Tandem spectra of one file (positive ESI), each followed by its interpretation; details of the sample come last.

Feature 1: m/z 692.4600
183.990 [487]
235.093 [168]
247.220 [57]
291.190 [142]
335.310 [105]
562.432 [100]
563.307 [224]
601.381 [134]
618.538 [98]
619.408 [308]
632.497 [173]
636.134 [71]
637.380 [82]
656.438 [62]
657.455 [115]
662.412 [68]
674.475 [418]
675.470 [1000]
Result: Tentative composition C41H62N3O6+. This scan alone may not settle the call. Much of the strong signal is not assigned to this ion. Retention time: 19.9 min.

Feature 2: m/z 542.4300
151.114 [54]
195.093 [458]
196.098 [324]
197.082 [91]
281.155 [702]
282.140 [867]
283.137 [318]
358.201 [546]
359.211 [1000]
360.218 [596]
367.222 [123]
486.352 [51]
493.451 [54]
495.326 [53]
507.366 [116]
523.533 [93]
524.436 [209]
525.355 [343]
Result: Tentative composition C31H58NO6+. The selected precursor is its M+2 isotope peak. Retention time: 20.0 min.

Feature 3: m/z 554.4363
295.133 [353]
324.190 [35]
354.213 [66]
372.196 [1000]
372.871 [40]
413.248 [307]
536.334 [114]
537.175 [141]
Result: Tentative composition C32H60NO6+. This scan alone may not settle the call. Much of the strong signal is not assigned to this ion. Retention time: 20.0 min.

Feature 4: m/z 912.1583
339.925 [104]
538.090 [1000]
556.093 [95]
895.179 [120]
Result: [M+H]+ of C27H44N7O20P3S; best candidate, uncertain: 3-Hydroxy-3-methylglutaryl-CoA, CC(O)(CC(=O)O)CC(=O)SCCNC(=O)CCNC(=O)C(O)C(C)(C)COP(=O)(O)OP(=O)(O)OCC1OC(n2cnc3c(N)ncnc32)C(O)C1OP(=O)(O)O. This scan alone may not settle the call. Retention time: 20.1 min.
Candidates for C27H44N7O20P3S [M+H]+, with the chance of each: 3-Hydroxy-3-methylglutaryl-CoA, CC(O)(CC(=O)O)CC(=O)SCCNC(=O)CCNC(=O)C(O)C(C)(C)COP(=O)(O)OP(=O)(O)OCC1OC(n2cnc3c(N)ncnc32)C(O)C1OP(=O)(O)O (0.53); 3-Hydroxyadipyl-CoA, CC(C)(COP(=O)(O)OP(=O)(O)OCC1OC(n2cnc3c(N)ncnc32)C(O)C1OP(=O)(O)O)C(O)C(=O)NCCC(=O)NCCSC(=O)CC(O)CCC(=O)O (0.05); not listed (0.42)

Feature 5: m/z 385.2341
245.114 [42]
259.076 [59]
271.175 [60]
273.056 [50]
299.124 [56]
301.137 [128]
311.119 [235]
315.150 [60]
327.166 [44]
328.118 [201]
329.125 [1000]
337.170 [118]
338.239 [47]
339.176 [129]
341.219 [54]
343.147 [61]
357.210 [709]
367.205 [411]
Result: Tentative composition C24H33O4+. This scan alone may not settle the call. Much of the strong signal is not assigned to this ion. Retention time: 20.1 min.

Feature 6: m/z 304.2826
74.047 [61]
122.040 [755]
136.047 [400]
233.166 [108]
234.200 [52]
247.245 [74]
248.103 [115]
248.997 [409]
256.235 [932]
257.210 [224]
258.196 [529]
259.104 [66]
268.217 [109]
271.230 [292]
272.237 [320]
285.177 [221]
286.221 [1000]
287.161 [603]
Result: Tentative composition C17H38NO3+. This scan alone may not settle the call. Much of the strong signal is not assigned to this ion. Retention time: 20.2 min.

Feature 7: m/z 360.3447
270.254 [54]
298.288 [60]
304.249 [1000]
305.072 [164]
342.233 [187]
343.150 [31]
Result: Tentative composition C21H46NO3+. This scan alone may not settle the call. Much of the strong signal is not assigned to this ion. Retention time: 20.3 min.

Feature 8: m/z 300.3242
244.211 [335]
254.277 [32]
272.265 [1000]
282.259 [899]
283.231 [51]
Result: Ion formula C19H42NO+; adduct and structure open. This scan alone may not settle the call. Much of the strong signal is not assigned to this ion. Retention time: 20.4 min.

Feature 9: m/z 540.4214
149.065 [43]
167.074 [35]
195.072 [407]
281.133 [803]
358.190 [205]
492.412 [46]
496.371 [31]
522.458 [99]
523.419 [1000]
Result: Tentative composition C31H58NO6+. This scan alone may not settle the call. Retention time: 20.5 min.

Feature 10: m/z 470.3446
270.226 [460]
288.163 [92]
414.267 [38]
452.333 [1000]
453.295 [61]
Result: Tentative composition C26H48NO6+. This scan alone may not settle the call. Retention time: 20.5 min.

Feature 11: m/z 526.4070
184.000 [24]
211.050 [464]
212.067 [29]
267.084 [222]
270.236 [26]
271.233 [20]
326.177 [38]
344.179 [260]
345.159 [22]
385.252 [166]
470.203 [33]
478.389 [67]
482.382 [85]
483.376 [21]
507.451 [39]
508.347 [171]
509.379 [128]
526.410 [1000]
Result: Tentative composition C30H56NO6+. This scan alone may not settle the call. Retention time: 20.6 min.

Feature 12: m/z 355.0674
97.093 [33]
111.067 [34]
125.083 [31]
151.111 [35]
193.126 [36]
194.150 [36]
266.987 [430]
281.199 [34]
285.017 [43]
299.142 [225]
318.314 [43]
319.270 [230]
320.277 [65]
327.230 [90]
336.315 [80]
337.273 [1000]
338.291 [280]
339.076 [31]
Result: Likely siloxane background ion. This scan alone may not settle the call. Retention time: 20.7 min.

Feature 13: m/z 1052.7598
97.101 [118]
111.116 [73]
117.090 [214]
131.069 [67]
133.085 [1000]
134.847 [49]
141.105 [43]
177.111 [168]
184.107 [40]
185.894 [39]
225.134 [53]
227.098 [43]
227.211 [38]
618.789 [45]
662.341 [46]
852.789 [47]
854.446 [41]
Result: Fragment formulas: 177.111 C8H17O4+, 133.085 C6H13O3+, 117.090 C6H13O2+. Ion C52H110NO19+, likely [M+NH4]+ of C52H106O19; structure open. Retention time: 20.8 min.
Candidates for C52H106O19 [M+NH4]+, with the chance of each: CCCCCCCCCCCCCCCCOCCOCCOCCOCCOCCOCCOCCOCCOCCOCCOCCOCCOCCOCCOCCOCCOCCOCCO (0.45); not listed (0.55)

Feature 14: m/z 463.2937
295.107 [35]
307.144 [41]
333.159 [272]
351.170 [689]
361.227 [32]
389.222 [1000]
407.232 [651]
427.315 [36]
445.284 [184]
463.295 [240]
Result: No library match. Candidate ion formulas, none certain: C29H39N2O3+ (score 0.65, explains 93%); C27H44O4P+ (score 0.16, explains 93%); C26H43N2O3S+ (score 0.13, explains 93%). Top candidate: [M+H]+ of C29H38N2O3. Assuming C29H39N2O3+: assigned ions: 445.284 C29H37N2O2+, 407.232 C25H31N2O3+, 389.222 C25H29N2O2+, 351.170 C21H23N2O3+, 333.159 C21H21N2O2+, 307.144 C19H19N2O2+. Losses from the precursor: H2O to 445.284, C4H8 to 407.232. Retention time: 20.9 min.

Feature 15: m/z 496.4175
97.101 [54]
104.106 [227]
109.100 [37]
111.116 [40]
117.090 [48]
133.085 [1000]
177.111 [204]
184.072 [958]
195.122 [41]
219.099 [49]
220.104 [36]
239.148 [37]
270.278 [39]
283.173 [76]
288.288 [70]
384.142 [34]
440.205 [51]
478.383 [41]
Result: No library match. No formula scored well. Fragments with one fitting formula: 104.106 C5H14NO+, 97.101 C7H13+. Possible markers: 104.106 (choline). Retention time: 20.9 min.

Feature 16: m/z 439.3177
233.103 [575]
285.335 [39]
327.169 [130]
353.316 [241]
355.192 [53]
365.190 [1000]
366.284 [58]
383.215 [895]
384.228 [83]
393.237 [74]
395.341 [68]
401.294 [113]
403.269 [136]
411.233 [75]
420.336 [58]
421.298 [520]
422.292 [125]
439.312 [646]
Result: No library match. No formula scored well. Losses from the precursor: NH3 to 422.292, C3H2O3 to 353.316. Retention time: 21.2 min.

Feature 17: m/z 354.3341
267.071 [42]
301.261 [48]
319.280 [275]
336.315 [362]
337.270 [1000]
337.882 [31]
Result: Tentative composition C22H44NO2+. This scan alone may not settle the call. Much of the strong signal is not assigned to this ion. Retention time: 21.2 min.

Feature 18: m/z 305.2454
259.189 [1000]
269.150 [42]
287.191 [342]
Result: Tentative composition C20H33O2+. This scan alone may not settle the call. Much of the strong signal is not assigned to this ion. Retention time: 21.2 min.

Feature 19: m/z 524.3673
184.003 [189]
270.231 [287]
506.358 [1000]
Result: Tentative composition C26H55NO7P+. Likely class: Glycerophospholipids. This scan alone may not settle the call. Retention time: 21.3 min.

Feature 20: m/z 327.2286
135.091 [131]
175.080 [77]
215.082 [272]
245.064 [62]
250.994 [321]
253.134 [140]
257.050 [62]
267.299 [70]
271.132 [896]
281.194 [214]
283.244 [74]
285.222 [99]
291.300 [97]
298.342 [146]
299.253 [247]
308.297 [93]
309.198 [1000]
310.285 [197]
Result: Tentative composition C22H31O2+. This scan alone may not settle the call. Much of the strong signal is not assigned to this ion. Retention time: 21.4 min.

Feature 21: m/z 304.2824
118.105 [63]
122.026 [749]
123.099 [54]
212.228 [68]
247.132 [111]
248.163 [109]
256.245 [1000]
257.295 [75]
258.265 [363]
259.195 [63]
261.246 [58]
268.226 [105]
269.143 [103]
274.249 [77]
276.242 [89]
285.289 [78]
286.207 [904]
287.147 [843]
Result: Tentative composition C17H38NO3+. This scan alone may not settle the call. Much of the strong signal is not assigned to this ion. Retention time: 21.4 min.

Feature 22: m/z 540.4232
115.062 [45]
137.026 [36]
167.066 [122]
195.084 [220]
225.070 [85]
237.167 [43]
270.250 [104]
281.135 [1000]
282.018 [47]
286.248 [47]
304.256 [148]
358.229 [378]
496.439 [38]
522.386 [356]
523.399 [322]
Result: Fragments: 523.399 C31H55O6+, 281.135 C15H21O5+, 195.084 C7H15O6+. Tentative composition C31H58NO6+. Retention time: 21.6 min.

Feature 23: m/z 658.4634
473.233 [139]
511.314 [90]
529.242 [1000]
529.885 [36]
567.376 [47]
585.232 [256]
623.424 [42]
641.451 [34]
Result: Ion formula C39H64NO7+; adduct and structure open. This scan alone may not settle the call. Much of the strong signal is not assigned to this ion. Retention time: 21.7 min.

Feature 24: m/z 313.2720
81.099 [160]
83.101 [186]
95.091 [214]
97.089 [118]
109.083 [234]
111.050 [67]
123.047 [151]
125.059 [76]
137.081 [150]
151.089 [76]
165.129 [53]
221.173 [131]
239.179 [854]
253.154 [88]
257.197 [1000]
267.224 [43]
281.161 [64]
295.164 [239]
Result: Tentative composition C19H37O3+. This scan alone may not settle the call. Much of the strong signal is not assigned to this ion. Retention time: 21.9 min.

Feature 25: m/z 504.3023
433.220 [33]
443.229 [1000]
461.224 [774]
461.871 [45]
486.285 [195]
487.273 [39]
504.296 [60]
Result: Tentative composition C23H48NNaO7P+. This scan alone may not settle the call. Much of the strong signal is not assigned to this ion. Retention time: 22.1 min.

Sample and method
Species: Homo sapiens
Instrument: LTQ Orbitrap Velos
Preparation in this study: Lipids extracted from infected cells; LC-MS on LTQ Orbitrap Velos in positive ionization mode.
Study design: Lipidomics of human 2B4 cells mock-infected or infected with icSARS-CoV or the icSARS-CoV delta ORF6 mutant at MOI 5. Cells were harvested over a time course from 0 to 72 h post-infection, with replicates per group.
Time: 36 h post-infection
Method: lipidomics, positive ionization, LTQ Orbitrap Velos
Material: cells
Dose: MOI 5
Strain: 2B4
Treatment: icSARS-CoV delta ORF6 mutant infection
Dataset: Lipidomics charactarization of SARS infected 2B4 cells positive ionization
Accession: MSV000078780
